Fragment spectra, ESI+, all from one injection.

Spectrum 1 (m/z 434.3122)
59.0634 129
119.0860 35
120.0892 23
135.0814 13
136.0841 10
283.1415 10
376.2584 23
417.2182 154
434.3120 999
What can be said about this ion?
Low-mass fragments fit 135.0814 C9H11O+, 119.0860 C9H11+. No confident formula. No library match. Elutes at 0.6 min.

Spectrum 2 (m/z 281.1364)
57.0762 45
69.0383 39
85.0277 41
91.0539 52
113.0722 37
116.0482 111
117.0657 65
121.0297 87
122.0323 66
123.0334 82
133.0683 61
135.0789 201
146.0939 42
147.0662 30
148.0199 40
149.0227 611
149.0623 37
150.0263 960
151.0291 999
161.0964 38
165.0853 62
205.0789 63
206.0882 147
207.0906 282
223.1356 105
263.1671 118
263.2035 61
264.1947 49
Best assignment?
Ion formula C15H21O5+; adduct and structure open. This scan alone may not settle the call. Much of the strong signal is not assigned to this ion. Elutes at 0.7 min.

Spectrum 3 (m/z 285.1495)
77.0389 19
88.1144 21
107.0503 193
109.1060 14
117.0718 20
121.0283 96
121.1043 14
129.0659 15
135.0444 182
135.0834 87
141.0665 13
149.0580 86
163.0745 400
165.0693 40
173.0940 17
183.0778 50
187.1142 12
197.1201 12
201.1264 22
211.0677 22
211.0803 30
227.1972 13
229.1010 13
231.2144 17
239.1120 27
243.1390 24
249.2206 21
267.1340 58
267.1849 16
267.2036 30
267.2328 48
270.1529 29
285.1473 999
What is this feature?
Ion formula probably C18H21O3+. This scan alone may not settle the call. Elutes at 0.8 min.
Peaks:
- 77.0389 C6H5+
- 107.0503 C7H7O+
- 121.0283 C7H5O2+
- 135.0444 C8H7O2+
- 163.0745 C10H11O2+
- 165.0693 C13H9+
- 201.1264 C14H17O+
- 243.1390 C16H19O2+
- 285.1473 C18H21O3+ precursor

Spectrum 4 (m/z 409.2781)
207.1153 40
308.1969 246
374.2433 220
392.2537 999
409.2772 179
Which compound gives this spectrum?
Ion formula probably C21H37N4O4+. Elutes at 0.9 min.
Peaks:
- 308.1969 C16H26N3O3+
- 374.2433 C21H32N3O3+
- 392.2537 C21H34N3O4+
- 409.2772 C21H37N4O4+ precursor
Ranked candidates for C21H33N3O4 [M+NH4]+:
- 17% CC(C)(C)C(=O)Nc1cc(NC(=O)C(C)(C)C)c(O)c(NC(=O)C(C)(C)C)c1 (in silico)
- 83% not listed

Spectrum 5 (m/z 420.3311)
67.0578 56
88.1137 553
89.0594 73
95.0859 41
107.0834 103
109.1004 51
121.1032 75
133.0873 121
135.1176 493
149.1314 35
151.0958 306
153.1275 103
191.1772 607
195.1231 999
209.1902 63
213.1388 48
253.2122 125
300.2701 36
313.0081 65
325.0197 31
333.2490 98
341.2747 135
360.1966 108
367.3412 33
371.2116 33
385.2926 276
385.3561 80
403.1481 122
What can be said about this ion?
Low-mass fragments fit 135.1176 C10H15+, 89.0594 C4H9O2+. No confident formula. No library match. Elutes at 0.9 min.

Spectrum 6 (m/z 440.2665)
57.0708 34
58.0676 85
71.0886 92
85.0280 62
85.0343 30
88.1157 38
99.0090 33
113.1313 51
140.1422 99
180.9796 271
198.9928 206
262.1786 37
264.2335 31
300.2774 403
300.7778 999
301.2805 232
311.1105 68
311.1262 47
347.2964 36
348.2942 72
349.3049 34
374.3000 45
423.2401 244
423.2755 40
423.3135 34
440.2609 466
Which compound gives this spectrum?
Ion formula C20H42NO7S+; adduct and structure open. This scan alone may not settle the call. Elutes at 0.9 min.

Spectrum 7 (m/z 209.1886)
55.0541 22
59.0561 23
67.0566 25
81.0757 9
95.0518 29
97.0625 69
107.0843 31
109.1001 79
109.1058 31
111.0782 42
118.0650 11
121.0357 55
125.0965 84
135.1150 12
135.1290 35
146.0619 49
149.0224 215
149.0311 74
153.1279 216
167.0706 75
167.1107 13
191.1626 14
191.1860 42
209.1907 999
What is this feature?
Ion formula C14H25O+; adduct and structure open. This scan alone may not settle the call. Elutes at 0.9 min.

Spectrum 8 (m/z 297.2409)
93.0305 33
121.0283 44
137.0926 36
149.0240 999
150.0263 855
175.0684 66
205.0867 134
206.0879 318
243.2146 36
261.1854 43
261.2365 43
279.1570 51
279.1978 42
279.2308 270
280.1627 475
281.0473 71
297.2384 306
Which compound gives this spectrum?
Ion formula probably C18H33O3+. This spectrum alone may not be enough to confirm it. Elutes at 0.9 min.

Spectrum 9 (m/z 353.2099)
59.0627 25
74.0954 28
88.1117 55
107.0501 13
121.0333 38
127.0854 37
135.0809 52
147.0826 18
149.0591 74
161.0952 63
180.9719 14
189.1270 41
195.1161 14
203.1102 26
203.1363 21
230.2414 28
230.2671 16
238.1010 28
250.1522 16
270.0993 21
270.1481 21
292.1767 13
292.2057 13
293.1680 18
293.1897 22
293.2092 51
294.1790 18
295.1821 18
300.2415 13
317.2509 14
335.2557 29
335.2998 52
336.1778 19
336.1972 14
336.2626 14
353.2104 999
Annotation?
Ion formula probably C23H29O3+. Elutes at 0.9 min.

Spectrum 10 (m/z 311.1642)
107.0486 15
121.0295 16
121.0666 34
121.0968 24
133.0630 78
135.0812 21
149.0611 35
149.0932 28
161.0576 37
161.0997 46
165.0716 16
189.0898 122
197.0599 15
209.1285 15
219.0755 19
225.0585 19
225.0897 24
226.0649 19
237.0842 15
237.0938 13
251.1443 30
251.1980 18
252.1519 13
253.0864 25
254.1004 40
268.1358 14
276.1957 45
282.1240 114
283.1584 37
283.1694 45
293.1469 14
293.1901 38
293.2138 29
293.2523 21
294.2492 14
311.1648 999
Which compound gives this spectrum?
Ion formula probably C20H23O3+. Elutes at 0.9 min.

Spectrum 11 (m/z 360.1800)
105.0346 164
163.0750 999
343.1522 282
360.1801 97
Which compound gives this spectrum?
[M+NH4]+ of C20H22O5; a weak lead is Di(propylene glycol) dibenzoate, CC(COCC(C)OC(=O)c1ccccc1)OC(=O)c1ccccc1 or something close to it. Elutes at 0.9 min.
Peaks:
- 105.0346 C7H5O+
- 163.0750 C10H11O2+
- 343.1522 C20H23O5+
- 360.1801 C20H26NO5+ precursor
Ranked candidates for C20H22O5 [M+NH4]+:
- 40% Di(propylene glycol) dibenzoate, CC(COCC(C)OC(=O)c1ccccc1)OC(=O)c1ccccc1
- 8% 3-(3-benzoyloxypropoxy)propyl benzoate, O=C(OCCCOCCCOC(=O)c1ccccc1)c1ccccc1
- 4% 2-(2-benzoyloxypropoxy)propyl benzoate, CC(COC(=O)c1ccccc1)OCC(C)OC(=O)c1ccccc1
- 3% 2-(1-benzoyloxypropan-2-yloxy)propyl benzoate, CC(COC(=O)c1ccccc1)OC(C)COC(=O)c1ccccc1
- 45% not listed

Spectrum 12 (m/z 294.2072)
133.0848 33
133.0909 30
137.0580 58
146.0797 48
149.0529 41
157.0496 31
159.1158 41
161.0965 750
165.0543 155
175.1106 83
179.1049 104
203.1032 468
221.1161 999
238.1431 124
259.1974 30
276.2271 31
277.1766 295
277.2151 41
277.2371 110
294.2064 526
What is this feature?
Likely formula C17H24O3 ([M+NH4]+, ion C17H28NO3+). This scan alone may not settle the call. Elutes at 1.0 min.
Peaks:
- 161.0965 C11H13O+
- 165.0543 C9H9O3+
- 221.1161 C13H17O3+
- 238.1431 C13H20NO3+
- 294.2064 C17H28NO3+ precursor

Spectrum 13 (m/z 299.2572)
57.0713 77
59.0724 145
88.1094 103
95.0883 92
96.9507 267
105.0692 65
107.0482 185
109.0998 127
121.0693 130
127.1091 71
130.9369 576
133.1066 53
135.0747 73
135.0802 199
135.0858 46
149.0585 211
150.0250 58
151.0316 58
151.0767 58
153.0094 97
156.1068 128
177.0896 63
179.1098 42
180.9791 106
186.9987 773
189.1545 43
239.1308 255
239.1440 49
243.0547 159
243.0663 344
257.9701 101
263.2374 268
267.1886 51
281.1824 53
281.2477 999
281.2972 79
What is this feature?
Likely formula C18H34O3 ([M+H]+, ion C18H35O3+). Elutes at 1.0 min.

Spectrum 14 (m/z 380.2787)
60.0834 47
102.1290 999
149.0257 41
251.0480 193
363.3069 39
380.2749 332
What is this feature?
Ion formula probably C22H38NO4+. This scan alone may not settle the call. Elutes at 1.0 min.
Peaks:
- 102.1290 C6H16N+

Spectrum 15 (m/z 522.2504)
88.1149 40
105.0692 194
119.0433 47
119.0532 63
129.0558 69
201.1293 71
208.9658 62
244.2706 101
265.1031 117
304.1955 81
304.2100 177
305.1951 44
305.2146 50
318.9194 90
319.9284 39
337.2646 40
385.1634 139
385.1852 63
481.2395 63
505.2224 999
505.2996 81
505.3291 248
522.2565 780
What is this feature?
No confident formula. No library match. Elutes at 1.0 min.

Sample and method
Source: Mus musculus
Material: dorsal root ganglia
Strain: C57BL/6
Time: 16 weeks of age
Treatment: high-fat diet plus streptozotocin
Title: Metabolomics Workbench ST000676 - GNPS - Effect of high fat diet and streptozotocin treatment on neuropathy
